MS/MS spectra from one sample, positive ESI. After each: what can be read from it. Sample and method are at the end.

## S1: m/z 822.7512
{"peakList": [[523.5082,57,"C34H67O3+"],[524.4663,79,"C32H62NO4+"],[525.3522,5],[549.5854,59],[550.4952,100],[551.4487,15],[552.4954,16,"C34H66NO4+"],[577.5789,31],[578.5260,60],[579.4862,3],[805.7563,5],[806.7552,21]]}
Interpretation: Best ion formula, uncertain: C51H100NO6+. Confidence 0.90. Elutes at 27.5 min.

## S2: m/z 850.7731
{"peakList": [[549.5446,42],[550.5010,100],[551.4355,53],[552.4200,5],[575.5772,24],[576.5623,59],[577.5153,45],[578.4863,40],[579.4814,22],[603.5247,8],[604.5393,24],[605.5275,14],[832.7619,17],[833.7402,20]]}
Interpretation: Ion formula C53H102NO6+; adduct and structure open. What was isolated is the M+2 isotope of that ion. Elutes at 27.5 min.

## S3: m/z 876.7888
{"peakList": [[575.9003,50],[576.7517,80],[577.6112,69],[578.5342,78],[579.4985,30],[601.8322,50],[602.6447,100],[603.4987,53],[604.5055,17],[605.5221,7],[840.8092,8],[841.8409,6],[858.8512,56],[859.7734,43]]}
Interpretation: Best ion formula, uncertain: C55H104NO6+. What was isolated is the M+2 isotope of that ion. Elutes at 27.5 min.

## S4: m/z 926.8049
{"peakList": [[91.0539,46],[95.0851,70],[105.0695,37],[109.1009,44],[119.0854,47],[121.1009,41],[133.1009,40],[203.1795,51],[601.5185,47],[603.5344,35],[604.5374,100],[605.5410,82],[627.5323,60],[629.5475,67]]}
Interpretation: Best ion formula, uncertain: C59H106NO6+. Likely class: Glycerolipids. What was isolated is the M+2 isotope of that ion. Confidence 0.88. Elutes at 27.5 min.

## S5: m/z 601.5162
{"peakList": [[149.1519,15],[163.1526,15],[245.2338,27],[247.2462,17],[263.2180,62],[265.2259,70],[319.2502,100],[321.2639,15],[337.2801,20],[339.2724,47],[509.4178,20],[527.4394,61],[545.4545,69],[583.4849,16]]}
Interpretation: Best ion formula, uncertain: C39H69O4+. A better scan would help confirm this. Some main peaks are unassigned, so the spectrum may be mixed. Elutes at 27.6 min.

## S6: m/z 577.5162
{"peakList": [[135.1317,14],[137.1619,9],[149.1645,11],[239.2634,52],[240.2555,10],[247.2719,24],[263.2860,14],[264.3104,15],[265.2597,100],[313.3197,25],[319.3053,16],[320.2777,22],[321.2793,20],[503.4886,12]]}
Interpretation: Ion formula C37H69O4+; adduct and structure open. A better scan would help confirm this. Some main peaks are unassigned, so the spectrum may be mixed. Elutes at 27.6 min.

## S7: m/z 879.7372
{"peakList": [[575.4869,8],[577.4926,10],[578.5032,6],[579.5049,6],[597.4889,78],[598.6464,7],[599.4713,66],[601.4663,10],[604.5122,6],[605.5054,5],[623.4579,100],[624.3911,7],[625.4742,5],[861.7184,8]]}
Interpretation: Ion formula C55H100NaO6+; adduct and structure open. A better scan would help confirm this. Elutes at 27.6 min.

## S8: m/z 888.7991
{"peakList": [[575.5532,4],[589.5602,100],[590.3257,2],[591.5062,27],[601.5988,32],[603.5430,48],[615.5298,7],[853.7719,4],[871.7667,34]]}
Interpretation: Best ion formula, uncertain: C56H106NO6+. A better scan would help confirm this. Elutes at 27.7 min.

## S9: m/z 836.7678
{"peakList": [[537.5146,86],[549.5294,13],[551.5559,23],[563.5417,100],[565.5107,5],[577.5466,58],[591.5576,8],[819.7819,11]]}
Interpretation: Best ion formula, uncertain: C52H102NO6+. Elutes at 27.7 min.

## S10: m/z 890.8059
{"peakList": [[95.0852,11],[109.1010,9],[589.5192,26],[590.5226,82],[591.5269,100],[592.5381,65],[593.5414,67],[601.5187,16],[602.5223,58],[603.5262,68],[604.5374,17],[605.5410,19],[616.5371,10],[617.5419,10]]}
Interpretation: Best ion formula, uncertain: C56H106NO6+. What was isolated is the M+2 isotope of that ion. Elutes at 27.8 min.

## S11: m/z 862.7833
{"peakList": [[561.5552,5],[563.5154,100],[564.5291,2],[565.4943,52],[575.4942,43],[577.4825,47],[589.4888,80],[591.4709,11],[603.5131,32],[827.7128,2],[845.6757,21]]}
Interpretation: Ion formula C54H104NO6+; adduct and structure open. Some main peaks are unassigned, so the spectrum may be mixed. Elutes at 27.8 min.

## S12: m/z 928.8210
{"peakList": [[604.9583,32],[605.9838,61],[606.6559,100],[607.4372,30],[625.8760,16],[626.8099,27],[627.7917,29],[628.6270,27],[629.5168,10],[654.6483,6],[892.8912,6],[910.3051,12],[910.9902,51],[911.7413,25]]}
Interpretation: Best ion formula, uncertain: C59H108NO6+. What was isolated is the M+2 isotope of that ion. Elutes at 27.9 min.

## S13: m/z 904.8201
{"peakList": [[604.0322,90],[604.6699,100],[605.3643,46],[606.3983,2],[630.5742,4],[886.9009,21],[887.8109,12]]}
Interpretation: Best ion formula, uncertain: C57H108NO6+. What was isolated is the M+2 isotope of that ion. Elutes at 28.0 min.

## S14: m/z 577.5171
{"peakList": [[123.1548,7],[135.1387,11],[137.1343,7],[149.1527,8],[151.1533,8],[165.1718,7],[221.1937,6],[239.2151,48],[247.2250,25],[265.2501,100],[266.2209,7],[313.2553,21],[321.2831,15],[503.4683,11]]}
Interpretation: Best ion formula, uncertain: C37H69O4+. A better scan would help confirm this. Elutes at 28.0 min.

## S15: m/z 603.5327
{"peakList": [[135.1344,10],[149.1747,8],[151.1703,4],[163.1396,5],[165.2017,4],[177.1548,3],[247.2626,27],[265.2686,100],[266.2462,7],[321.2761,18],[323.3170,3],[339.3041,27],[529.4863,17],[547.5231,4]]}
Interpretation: Best ion formula, uncertain: C39H71O4+. Some main peaks are unassigned, so the spectrum may be mixed. Elutes at 28.0 min.

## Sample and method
Source: Homo sapiens
Material: plasma
Extract: modified Folch chloroform/methanol
Method: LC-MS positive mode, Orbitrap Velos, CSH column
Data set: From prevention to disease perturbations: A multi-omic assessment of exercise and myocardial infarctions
